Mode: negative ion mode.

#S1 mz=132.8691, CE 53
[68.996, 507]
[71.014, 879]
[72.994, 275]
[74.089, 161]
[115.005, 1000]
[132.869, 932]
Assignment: Unknown. The spectrum may be mixed. Elutes at 904 s.

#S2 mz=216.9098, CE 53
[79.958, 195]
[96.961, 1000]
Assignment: Reads as inorganic or metal-containing ion. A better scan would help confirm this. Elutes at 901 s.

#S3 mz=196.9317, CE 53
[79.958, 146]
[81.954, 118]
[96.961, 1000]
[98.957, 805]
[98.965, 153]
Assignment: Reads as inorganic or metal-containing ion. The spectrum may be mixed. Elutes at 904 s.

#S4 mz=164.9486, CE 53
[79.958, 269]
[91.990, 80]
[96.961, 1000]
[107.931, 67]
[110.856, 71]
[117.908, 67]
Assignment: Reads as inorganic or metal-containing ion. Elutes at 901 s.

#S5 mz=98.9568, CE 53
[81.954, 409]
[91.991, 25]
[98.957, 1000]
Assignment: Reads as inorganic or metal-containing ion. Elutes at 901 s.

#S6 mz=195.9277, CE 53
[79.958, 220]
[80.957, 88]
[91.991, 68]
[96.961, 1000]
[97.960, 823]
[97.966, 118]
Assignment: Reads as inorganic or metal-containing ion. Elutes at 904 s.

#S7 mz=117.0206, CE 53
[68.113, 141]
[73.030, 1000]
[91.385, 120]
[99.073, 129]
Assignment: Tentative composition C5HN4-. Another ion of the same compound would help confirm this. Elutes at 901 s.

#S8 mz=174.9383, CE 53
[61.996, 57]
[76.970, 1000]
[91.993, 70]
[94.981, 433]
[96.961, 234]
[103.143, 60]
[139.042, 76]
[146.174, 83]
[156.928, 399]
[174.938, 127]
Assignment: Reads as inorganic or metal-containing ion. Elutes at 901 s.

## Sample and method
Acquired on: Thermo Q Exactive Orbitrap
Run type: pooled QC
Sample: material: Duodenum; treatment group: Quality Control; sample source: Quality Control
Title: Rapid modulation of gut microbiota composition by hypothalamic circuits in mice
